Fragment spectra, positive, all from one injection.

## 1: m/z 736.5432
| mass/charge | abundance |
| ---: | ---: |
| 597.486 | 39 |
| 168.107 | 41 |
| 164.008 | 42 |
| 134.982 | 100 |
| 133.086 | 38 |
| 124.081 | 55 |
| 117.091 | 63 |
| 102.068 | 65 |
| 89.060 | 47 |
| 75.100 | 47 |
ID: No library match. Formula: undetermined. By mass alone: 89.060 C4H9O2+. Often a marker: 89.060 (polyethylene glycol unit); isomers are possible. Retention time: 5.9 min.

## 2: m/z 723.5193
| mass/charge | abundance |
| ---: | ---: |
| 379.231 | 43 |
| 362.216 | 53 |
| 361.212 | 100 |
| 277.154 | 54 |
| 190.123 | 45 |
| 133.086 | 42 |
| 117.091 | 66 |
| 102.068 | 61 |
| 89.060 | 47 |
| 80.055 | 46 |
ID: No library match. Formula: undetermined. By mass alone: 89.060 C4H9O2+. Often a marker: 89.060 (polyethylene glycol unit); isomers are possible. Retention time: 5.9 min.

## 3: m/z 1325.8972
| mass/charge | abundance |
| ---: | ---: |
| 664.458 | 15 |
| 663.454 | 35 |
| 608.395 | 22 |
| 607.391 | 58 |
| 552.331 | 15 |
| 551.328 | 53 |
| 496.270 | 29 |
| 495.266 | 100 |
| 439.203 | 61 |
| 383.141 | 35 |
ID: Ion formula probably C84H127O8P2+. Another ion of the same compound would help confirm this. Retention time: 5.9 min.

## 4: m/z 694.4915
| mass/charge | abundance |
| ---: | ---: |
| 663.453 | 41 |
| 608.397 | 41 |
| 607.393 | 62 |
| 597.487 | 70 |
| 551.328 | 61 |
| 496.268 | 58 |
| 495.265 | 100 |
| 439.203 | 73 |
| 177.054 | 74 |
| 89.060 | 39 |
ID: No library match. Formula: undetermined. By mass alone: 89.060 C4H9O2+. Often a marker: 89.060 (polyethylene glycol unit); isomers are possible. Retention time: 5.9 min.

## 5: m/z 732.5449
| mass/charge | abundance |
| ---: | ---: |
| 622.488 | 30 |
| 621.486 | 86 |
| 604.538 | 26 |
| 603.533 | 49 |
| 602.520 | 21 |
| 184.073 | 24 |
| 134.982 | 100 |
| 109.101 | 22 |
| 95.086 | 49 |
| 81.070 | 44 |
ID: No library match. Formula: undetermined. By mass alone: 109.101 C8H13+, 95.086 C7H11+, 81.070 C6H9+. Retention time: 5.9 min.

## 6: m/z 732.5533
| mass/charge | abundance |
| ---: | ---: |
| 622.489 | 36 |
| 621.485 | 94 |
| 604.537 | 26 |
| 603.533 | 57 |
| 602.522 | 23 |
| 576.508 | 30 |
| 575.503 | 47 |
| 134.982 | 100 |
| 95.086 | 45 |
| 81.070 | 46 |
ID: Ion formula probably C40H79NO8P+. Retention time: 6.0 min.
Assigned peaks: 81.070 = C6H9+ | 95.086 = C7H11+ | 575.503 = C37H67O4+ (loss of C3H12NO4P) | 576.508 = C33H71NO4P+ (loss of C7H8O4) | 603.533 = C39H71O4+ (loss of CH8NO4P) | 621.485 = C34H70O7P+ (loss of C6H9NO)

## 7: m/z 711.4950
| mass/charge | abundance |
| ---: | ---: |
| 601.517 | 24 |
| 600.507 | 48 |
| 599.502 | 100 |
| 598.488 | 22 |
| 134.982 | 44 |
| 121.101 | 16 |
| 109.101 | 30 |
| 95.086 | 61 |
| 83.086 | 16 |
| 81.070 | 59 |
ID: [M+H]+ of C40H71O8P; probably CCCCCC=CCC=CCCCCCCCC(=O)OCC(COP(=O)(O)OC)OC(=O)CCCCCCCC=CCC=CCCCCC or a near isomer. Retention time: 6.0 min.
Assigned peaks: 81.070 = C6H9+ | 83.086 = C6H11+ | 95.086 = C7H11+ | 109.101 = C8H13+ | 121.101 = C9H13+ | 599.502 = C39H67O4+ (loss of CH5O4P) | 601.517 = C39H69O4+ (loss of CH3O4P)
Possible structures for C40H71O8P [M+H]+ (probability): 0.22 CCCCCC=CCC=CCCCCCCCC(=O)OCC(COP(=O)(O)OC)OC(=O)CCCCCCCC=CCC=CCCCCC | 0.78 not listed

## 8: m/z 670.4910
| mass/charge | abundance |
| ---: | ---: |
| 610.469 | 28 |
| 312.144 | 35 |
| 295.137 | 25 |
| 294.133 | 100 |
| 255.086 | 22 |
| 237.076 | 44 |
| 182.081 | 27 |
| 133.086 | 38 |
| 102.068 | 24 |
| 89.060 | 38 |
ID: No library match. Formula: undetermined. Neutral losses: C2H4O2 to 610.469. By mass alone: 89.060 C4H9O2+. Often a marker: 89.060 (polyethylene glycol unit); isomers are possible. Retention time: 6.1 min.

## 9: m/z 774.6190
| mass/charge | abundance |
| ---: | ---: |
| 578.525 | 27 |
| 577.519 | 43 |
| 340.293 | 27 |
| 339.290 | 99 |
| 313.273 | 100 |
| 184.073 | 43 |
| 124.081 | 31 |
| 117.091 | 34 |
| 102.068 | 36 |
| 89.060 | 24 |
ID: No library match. Formula: undetermined. By mass alone: 89.060 C4H9O2+. Often a marker: 89.060 (polyethylene glycol unit); isomers are possible. Retention time: 6.1 min.

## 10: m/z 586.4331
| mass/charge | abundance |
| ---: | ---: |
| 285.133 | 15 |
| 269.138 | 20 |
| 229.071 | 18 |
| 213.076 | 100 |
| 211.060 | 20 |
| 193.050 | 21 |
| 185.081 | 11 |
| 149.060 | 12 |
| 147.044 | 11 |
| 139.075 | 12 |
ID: Ion formula probably C32H60NO8+. Retention time: 6.1 min.
Assigned peaks: 139.075 = C8H11O2+ | 147.044 = C9H7O2+ | 149.060 = C9H9O2+ | 185.081 = C9H13O4+ | 193.050 = C10H9O4+ | 211.060 = C10H11O5+ | 213.076 = C10H13O5+ | 229.071 = C10H13O6+ | 269.138 = C14H21O5+ | 285.133 = C14H21O6+

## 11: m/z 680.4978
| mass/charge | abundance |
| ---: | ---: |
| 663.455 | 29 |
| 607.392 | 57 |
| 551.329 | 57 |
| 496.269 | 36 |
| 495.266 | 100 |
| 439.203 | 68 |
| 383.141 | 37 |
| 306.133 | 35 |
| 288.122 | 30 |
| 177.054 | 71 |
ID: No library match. Formula: undetermined. Retention time: 6.1 min.

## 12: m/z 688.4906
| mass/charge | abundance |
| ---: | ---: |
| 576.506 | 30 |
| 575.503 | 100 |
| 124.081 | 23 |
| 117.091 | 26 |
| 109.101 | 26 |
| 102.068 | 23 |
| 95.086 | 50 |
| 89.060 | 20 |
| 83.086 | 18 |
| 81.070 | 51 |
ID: Ion formula probably C37H71NO8P+. A better scan would help confirm this. Retention time: 6.1 min.
Assigned peaks: 81.070 = C6H9+ | 83.086 = C6H11+ | 95.086 = C7H11+ | 109.101 = C8H13+ | 117.091 = C6H13O2+

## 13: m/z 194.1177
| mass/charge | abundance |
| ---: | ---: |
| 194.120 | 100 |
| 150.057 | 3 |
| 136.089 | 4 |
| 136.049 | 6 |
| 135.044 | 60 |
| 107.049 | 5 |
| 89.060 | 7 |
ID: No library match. Ranked ion formulas (unconfirmed): C11H16NO2+ 0.63. Top candidate: [M+H]+ of C11H15NO2. Under C11H16NO2+: peaks explained: 135.044 C8H7O2+, 107.049 C7H7O+. Neutral losses: C3H9N to 135.044. Retention time: 6.2 min.

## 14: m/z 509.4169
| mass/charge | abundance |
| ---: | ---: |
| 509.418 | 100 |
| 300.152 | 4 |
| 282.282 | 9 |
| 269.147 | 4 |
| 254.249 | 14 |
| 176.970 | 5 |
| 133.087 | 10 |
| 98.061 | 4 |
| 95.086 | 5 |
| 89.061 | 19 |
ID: Ion formula probably C29H58NaO5+. Another ion of the same compound would help confirm this. Retention time: 6.2 min.

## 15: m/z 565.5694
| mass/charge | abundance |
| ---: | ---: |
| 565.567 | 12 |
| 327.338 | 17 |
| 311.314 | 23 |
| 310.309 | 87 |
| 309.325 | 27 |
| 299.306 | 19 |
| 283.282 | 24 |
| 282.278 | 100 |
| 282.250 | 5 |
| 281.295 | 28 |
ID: [M+H]+ of C36H72N2O2; probably N-[2-(hexadecanoylamino)ethyl]octadecanamide, CCCCCCCCCCCCCCCCCC(=O)NCCNC(=O)CCCCCCCCCCCCCCC or a near isomer. Likely class: Fatty Acyls. Retention time: 6.2 min.
Assigned peaks: 281.295 = C18H37N2+ | 282.278 = C18H36NO+ | 299.306 = C18H39N2O+ | 309.325 = C20H41N2+ | 310.309 = C20H40NO+ | 327.338 = C20H43N2O+ | 565.567 = precursor
Possible structures for C36H72N2O2 [M+H]+ (probability): 0.73 N-[2-(hexadecanoylamino)ethyl]octadecanamide, CCCCCCCCCCCCCCCCCC(=O)NCCNC(=O)CCCCCCCCCCCCCCC | 0.27 not listed

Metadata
Organism or sample type: Zea mays with Bacillus subtilis
Acquired on: Q-Exactive
Preparation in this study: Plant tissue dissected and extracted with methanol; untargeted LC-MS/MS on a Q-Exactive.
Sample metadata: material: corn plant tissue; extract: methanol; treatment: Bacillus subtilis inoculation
Title: Corn-Bacillus Interaction V
Keywords: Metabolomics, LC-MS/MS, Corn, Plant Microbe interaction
